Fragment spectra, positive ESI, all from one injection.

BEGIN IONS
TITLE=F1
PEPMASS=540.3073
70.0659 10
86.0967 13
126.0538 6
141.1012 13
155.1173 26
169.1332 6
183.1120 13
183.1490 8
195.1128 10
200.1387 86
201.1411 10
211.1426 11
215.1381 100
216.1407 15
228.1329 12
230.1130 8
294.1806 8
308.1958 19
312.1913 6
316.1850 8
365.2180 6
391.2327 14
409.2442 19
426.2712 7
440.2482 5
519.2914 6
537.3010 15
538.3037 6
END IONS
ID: Fragments with one fitting formula: 86.0967 C5H12N+, 70.0659 C4H8N+. Eluted at 4.0 min.

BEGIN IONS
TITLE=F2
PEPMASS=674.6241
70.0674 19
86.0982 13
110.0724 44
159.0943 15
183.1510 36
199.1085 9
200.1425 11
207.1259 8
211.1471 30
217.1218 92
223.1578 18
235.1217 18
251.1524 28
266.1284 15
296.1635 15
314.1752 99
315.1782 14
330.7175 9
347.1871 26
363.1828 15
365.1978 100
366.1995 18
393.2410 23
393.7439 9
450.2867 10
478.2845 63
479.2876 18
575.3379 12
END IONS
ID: Fragments with one fitting formula: 86.0982 C5H12N+. Eluted at 4.7 min.

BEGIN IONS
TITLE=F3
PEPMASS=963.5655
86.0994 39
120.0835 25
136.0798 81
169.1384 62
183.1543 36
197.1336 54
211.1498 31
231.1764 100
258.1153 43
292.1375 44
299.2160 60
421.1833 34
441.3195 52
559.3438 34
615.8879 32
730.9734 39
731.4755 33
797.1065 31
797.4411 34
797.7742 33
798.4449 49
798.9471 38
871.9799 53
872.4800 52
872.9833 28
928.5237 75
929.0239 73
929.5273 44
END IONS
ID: Losses from the precursor: H2O + NH3 to 928.5237. Eluted at 5.2 min.

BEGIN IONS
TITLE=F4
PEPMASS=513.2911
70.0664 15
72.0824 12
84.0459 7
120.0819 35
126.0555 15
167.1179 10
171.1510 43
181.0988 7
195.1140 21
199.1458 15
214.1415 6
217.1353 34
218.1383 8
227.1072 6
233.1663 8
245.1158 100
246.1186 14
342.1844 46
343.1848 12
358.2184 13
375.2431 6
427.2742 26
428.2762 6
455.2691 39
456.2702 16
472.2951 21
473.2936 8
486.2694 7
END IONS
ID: Fragments with one fitting formula: 84.0459 C4H6NO+, 72.0824 C4H10N+, 70.0664 C4H8N+. Commonly read as 70.0664 (proline immonium), though other structures fit. Eluted at 4.3 min.

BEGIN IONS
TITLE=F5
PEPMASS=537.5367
281.2956 17 C18H37N2+
282.2797 100 C18H36NO+
283.2831 20
299.3059 20 C18H39N2O+
300.3078 4
END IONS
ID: [M+H]+ of C34H68N2O2; a weak lead is N-[2-(hexadecanoylamino)ethyl]hexadecanamide, CCCCCCCCCCCCCCCC(=O)NCCNC(=O)CCCCCCCCCCCCCCC or something close to it. Class: Fatty Acyls. Eluted at 12.0 min.
Structure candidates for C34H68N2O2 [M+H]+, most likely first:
- N-[2-(hexadecanoylamino)ethyl]hexadecanamide, CCCCCCCCCCCCCCCC(=O)NCCNC(=O)CCCCCCCCCCCCCCC (0.68)
- none of these (0.32)

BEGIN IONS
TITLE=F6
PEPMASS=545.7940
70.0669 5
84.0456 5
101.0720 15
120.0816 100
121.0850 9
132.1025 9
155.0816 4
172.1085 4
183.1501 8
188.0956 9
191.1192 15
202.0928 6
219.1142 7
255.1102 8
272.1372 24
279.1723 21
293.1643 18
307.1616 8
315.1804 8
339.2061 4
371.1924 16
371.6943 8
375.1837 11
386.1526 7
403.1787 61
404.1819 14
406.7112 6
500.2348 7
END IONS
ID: Fragments with one fitting formula: 101.0720 C4H9N2O+, 84.0456 C4H6NO+. Eluted at 4.4 min.

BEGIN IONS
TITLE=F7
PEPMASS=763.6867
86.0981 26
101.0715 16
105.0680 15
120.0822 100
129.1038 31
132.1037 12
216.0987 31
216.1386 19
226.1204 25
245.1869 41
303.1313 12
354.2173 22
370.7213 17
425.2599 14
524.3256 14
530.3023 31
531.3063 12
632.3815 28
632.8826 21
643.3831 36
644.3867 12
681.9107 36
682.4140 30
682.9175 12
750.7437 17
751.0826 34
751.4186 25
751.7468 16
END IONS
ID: Fragments with one fitting formula: 132.1037 C6H14NO2+, 101.0715 C4H9N2O+, 86.0981 C5H12N+. Commonly read as 86.0981 (leucine or isoleucine immonium), though other structures fit. Eluted at 4.6 min.

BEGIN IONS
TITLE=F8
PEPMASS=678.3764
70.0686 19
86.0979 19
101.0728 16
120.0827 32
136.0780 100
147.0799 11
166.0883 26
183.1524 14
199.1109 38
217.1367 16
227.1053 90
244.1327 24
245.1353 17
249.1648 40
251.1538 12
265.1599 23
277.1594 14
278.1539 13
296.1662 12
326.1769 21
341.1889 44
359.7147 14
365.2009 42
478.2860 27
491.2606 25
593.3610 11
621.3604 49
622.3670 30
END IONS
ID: Fragments with one fitting formula: 101.0728 C4H9N2O+, 86.0979 C5H12N+. Commonly read as 86.0979 (leucine or isoleucine immonium), though other structures fit. Eluted at 5.0 min.

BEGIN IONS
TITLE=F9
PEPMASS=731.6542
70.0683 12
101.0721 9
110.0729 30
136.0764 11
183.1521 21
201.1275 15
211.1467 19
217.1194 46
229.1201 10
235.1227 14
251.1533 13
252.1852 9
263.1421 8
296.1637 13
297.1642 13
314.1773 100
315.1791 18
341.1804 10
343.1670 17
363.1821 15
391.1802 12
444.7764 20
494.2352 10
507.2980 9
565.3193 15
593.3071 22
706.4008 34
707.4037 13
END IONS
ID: Fragments with one fitting formula: 101.0721 C4H9N2O+. Eluted at 4.8 min.

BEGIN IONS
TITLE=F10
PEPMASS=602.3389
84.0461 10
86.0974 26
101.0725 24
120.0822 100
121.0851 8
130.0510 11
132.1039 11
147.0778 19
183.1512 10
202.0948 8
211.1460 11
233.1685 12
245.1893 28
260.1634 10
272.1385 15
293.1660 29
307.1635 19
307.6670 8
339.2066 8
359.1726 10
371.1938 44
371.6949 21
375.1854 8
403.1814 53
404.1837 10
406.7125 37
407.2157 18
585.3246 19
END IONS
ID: Fragments with one fitting formula: 132.1039 C6H14NO2+, 101.0725 C4H9N2O+, 86.0974 C5H12N+, 84.0461 C4H6NO+. Commonly read as 86.0974 (leucine or isoleucine immonium), though other structures fit. Eluted at 4.7 min.

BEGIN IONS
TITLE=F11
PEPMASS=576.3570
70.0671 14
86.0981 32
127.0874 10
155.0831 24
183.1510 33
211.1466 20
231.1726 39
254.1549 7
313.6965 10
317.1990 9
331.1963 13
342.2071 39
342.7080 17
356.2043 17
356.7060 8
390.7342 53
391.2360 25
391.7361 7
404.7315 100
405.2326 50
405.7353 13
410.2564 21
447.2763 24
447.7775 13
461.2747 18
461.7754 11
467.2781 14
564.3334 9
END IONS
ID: Fragments with one fitting formula: 86.0981 C5H12N+. Commonly read as 86.0981 (leucine or isoleucine immonium), though other structures fit. Eluted at 4.5 min.

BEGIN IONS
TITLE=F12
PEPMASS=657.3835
86.0979 46 C5H12N+
183.1512 45 C10H19N2O+
211.1465 35
231.1722 100
381.2106 27
395.2091 66
395.7115 30
396.2141 25
404.7313 32
405.2278 32
410.2171 34
419.2199 60
419.7223 31
441.3094 31
443.7368 44
444.2373 27
458.7404 40
459.2448 25
467.7471 43
468.2473 25 C19H35N5NaO7+
500.2779 58
500.7813 32
515.2844 45
515.7861 25
524.2907 38
524.7906 28
630.3671 38 C27H53N5NaO10+ loss of HCN
630.8683 25
END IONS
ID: Best ion formula, uncertain: C28H54N6NaO10+. The call may need more than this one scan. Eluted at 4.5 min.
Structure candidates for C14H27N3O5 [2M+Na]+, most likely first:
- Val-Ser-Ile, CCC(C)C(NC(=O)C(CO)NC(=O)C(N)C(C)C)C(=O)O (0.07)
- Val-Ser-Leu, CC(C)CC(NC(=O)C(CO)NC(=O)C(N)C(C)C)C(=O)O (0.04)
- none of these (0.89)

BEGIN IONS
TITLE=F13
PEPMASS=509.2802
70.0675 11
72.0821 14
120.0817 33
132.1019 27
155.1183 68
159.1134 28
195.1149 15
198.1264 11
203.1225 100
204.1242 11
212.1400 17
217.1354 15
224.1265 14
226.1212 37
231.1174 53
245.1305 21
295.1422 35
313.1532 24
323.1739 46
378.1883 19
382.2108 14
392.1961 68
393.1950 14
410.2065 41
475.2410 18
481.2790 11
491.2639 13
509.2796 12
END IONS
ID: Fragments with one fitting formula: 72.0821 C4H10N+. Eluted at 4.4 min.

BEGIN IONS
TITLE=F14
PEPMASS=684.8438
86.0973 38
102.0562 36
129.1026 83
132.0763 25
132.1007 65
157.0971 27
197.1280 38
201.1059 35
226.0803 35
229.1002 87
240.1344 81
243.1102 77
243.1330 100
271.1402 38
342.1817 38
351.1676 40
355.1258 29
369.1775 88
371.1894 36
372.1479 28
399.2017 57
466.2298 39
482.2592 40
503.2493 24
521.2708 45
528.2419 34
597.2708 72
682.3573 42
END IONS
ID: Fragments with one fitting formula: 102.0562 C4H8NO2+, 86.0973 C5H12N+. Commonly read as 86.0973 (leucine or isoleucine immonium), though other structures fit. Eluted at 4.1 min.

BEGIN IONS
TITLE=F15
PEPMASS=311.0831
92.0507 22 C6H6N+ from *c1ccc(N)cc1
108.0451 37 C6H6NO+
110.0610 3
127.0514 4
141.0543 3
154.0625 11
155.0695 9 C8H11O3+
156.0124 37 C6H6NO2S+ from *S(=O)(=O)c1ccc(N)cc1
156.0779 100 C6H10N3O2+ from *Nc1cc(OC)nc(OC)n1
157.0801 5
173.0596 8
218.0250 6
230.0812 4
245.1060 11 C12H13N4O2+ loss of H2O2S
311.0836 16 C12H15N4O4S+ precursor
END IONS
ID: Likely Sulfadimethoxine, COc1cc(NS(=O)(=O)c2ccc(N)cc2)nc(OC)n1 (C12H14N4O4S, [M+H]+). Class: Benzene and substituted derivatives. Eluted at 4.4 min.
Structure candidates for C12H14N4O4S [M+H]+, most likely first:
- Sulfadimethoxine, COc1cc(NS(=O)(=O)c2ccc(N)cc2)nc(OC)n1 (0.79)
- sulphamoprine, COc1cc(OC)nc(NS(=O)(=O)c2ccc(N)cc2)n1 (0.09)
- Sulfadoxine, COc1ncnc(NS(=O)(=O)c2ccc(N)cc2)c1OC (0.05)
- none of these (0.07)

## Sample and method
Source given for the study: food fermentation metagenome
Acquired on: maXis
Food item: yogurt, plain, fat free
Method: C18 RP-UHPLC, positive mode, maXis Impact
Extract: ethanol
Material: yogurt_cow
Title: GFOP - Food - Plate6 chocolate tea egg
